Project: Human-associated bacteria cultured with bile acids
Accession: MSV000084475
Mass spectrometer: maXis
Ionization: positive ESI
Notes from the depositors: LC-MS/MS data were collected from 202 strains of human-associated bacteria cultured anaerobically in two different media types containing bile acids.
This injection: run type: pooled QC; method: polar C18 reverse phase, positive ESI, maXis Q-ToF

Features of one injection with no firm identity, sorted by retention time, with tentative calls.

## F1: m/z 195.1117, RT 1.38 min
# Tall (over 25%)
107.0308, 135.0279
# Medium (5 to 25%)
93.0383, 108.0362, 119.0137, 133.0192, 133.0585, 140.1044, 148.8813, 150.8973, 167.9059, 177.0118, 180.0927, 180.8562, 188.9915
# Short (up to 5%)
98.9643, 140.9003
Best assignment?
Best ion formula, uncertain: C10H15N2O2+. This scan alone may not settle the call. Some main peaks are unassigned, so the spectrum may be mixed.

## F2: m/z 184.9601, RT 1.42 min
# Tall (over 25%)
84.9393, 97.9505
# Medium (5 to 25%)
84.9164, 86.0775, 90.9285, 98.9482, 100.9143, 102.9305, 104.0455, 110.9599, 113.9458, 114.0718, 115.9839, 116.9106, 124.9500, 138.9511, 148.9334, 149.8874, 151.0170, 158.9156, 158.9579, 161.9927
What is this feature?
Likely inorganic or metal-containing ion. (p = 0.65)

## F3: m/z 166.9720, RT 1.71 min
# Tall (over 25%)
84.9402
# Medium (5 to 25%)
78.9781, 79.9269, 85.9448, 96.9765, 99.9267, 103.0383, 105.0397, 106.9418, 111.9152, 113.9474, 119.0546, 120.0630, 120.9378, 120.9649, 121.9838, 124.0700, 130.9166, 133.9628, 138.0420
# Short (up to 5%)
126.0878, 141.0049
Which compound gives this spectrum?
Likely inorganic or metal-containing ion. (p = 0.65)

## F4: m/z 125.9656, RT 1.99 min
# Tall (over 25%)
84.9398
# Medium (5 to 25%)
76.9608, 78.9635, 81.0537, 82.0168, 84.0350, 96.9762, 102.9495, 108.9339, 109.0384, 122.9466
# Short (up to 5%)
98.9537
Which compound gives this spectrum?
Likely inorganic or metal-containing ion. (p = 0.65)

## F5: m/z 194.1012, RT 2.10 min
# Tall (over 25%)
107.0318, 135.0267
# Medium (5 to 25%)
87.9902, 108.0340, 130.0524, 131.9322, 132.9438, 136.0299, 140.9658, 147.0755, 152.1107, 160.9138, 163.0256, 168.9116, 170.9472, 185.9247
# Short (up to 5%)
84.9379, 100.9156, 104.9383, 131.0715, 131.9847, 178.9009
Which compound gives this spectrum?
Mass differences fit C3H9N to 135.0267. No formula scored well. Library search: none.

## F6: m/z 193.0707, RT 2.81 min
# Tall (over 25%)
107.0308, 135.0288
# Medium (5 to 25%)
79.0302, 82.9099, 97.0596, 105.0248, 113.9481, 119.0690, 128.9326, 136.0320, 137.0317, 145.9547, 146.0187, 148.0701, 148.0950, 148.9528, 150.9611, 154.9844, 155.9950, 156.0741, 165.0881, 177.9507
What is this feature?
Best ion formula, uncertain: C7H13O6+. Some main peaks are unassigned, so the spectrum may be mixed.

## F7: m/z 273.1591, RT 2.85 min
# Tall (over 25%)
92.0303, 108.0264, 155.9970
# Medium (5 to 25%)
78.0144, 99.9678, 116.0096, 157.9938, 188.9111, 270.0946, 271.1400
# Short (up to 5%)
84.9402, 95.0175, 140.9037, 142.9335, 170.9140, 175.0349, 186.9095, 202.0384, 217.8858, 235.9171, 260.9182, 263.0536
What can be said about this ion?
Best ion formula, uncertain: C16H21N2O2+. This scan alone may not settle the call. Some main peaks are unassigned, so the spectrum may be mixed.

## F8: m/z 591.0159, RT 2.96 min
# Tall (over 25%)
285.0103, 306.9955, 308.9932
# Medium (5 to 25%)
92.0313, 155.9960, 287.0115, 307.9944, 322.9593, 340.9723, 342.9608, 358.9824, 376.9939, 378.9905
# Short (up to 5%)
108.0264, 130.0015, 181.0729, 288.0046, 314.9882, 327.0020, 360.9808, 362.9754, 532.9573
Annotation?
Best ion formula, uncertain: C20H18Cl2N8NaO4S2+. This scan alone may not settle the call. (p = 0.86).
Possible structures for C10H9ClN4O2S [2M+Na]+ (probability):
  0.30 Sulfachloropyridazine, Nc1ccc(S(=O)(=O)Nc2ccc(Cl)nn2)cc1
  0.12 Sulfaclozine, Nc1ccc(S(=O)(=O)Nc2cncc(Cl)n2)cc1
  0.58 other
Peak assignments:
  155.9960 C5H3ClN3O+

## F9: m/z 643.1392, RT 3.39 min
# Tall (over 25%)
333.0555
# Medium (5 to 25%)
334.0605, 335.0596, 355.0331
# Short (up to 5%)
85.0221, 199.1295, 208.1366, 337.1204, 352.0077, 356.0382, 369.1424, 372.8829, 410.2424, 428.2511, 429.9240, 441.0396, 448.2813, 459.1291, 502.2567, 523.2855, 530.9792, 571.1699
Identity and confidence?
Best ion formula, uncertain: C24H28N8NaO8S2+. This scan alone may not settle the call. (p = 0.71).
Possible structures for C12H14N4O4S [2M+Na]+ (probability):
  0.30 Sulfadoxine, COc1ncnc(NS(=O)(=O)c2ccc(N)cc2)c1OC
  0.04 Sulfadimethoxine, COc1cc(NS(=O)(=O)c2ccc(N)cc2)nc(OC)n1
  0.66 other

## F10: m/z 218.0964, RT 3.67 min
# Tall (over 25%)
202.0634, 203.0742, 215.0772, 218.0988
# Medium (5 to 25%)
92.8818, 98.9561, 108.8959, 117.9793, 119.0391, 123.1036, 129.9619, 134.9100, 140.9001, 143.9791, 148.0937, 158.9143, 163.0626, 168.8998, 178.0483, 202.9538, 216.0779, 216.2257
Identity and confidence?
Best ion formula, uncertain: C16H12N+. This scan alone may not settle the call.

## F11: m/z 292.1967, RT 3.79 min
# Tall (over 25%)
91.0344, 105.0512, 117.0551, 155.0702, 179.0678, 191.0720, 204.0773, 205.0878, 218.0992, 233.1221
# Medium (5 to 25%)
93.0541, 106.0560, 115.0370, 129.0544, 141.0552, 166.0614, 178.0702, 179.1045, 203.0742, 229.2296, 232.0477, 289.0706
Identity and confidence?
Mass differences fit C3H9N to 233.1221. No formula scored well. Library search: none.

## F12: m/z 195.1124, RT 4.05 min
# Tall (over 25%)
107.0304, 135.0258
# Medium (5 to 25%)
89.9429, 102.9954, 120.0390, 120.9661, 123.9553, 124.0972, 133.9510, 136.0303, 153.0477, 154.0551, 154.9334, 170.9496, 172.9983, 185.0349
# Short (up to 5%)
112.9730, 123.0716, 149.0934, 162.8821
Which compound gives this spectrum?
Ion formula C10H15N2O2+; adduct and structure open. This scan alone may not settle the call. Some main peaks are unassigned, so the spectrum may be mixed.

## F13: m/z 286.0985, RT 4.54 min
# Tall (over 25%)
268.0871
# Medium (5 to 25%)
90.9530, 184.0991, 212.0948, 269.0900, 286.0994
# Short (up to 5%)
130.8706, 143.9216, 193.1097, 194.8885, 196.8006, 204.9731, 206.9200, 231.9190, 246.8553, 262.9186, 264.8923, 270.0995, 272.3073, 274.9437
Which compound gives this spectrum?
Mass differences fit H2O to 268.0871. Formula candidates: C18H12N3O+ 0.36. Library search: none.

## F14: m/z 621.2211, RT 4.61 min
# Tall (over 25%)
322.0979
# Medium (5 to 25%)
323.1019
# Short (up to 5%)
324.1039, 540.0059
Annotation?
Best ion formula, uncertain: C34H34N2NaO8+. This scan alone may not settle the call. (p = 0.79)

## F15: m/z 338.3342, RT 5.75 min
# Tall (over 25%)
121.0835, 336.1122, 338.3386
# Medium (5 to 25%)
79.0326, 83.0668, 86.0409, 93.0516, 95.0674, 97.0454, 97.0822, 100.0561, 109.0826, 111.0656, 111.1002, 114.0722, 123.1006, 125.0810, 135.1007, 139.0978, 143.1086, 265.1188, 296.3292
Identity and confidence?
No formula scored well. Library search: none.

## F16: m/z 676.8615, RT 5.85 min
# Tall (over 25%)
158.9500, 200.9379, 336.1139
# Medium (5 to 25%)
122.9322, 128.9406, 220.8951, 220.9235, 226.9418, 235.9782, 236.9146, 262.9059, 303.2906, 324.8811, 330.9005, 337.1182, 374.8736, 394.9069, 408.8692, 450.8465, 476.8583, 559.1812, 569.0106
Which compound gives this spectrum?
Likely inorganic or metal-containing ion. (p = 0.65)

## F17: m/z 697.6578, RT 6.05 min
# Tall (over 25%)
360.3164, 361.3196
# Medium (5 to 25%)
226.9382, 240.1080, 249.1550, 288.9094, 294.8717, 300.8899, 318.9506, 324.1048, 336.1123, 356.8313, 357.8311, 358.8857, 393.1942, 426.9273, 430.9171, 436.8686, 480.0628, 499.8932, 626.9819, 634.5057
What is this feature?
Best ion formula, uncertain: C44H86N2NaO2+. This scan alone may not settle the call.

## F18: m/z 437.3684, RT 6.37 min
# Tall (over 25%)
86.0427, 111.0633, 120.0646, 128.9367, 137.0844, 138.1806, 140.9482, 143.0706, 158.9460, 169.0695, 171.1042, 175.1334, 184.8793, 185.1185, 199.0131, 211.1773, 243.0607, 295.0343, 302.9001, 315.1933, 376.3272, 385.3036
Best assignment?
No formula scored well. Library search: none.

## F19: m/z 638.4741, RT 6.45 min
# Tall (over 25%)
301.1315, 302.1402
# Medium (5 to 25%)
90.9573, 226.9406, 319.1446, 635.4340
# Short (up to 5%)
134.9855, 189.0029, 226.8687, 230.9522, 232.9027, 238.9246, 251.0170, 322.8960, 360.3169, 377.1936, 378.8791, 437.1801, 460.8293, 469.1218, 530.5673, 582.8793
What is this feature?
Best ion formula, uncertain: C33H69NO8P+. This scan alone may not settle the call.

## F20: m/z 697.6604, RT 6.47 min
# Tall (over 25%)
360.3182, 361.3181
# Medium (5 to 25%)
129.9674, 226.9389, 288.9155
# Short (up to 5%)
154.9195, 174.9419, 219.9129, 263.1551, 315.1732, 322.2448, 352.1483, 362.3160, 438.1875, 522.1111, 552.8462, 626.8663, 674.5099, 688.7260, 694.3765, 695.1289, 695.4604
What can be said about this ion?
Ion formula C44H86N2NaO2+; adduct and structure open. This scan alone may not settle the call. Some main peaks are unassigned, so the spectrum may be mixed.

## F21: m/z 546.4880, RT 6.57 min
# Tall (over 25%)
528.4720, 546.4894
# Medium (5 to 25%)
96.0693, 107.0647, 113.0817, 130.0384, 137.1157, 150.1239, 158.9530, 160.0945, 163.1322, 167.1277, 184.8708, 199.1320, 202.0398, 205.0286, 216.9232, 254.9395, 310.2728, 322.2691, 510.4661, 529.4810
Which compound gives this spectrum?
Best ion formula, uncertain: C35H64NO3+.

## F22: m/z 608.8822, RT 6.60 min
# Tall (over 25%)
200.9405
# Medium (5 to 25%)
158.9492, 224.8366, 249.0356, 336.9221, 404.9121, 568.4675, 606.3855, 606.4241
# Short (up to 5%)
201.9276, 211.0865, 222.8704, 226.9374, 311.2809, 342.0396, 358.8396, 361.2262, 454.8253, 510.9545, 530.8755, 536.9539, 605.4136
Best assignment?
Likely inorganic or metal-containing ion. This scan alone may not settle the call. (p = 0.75)
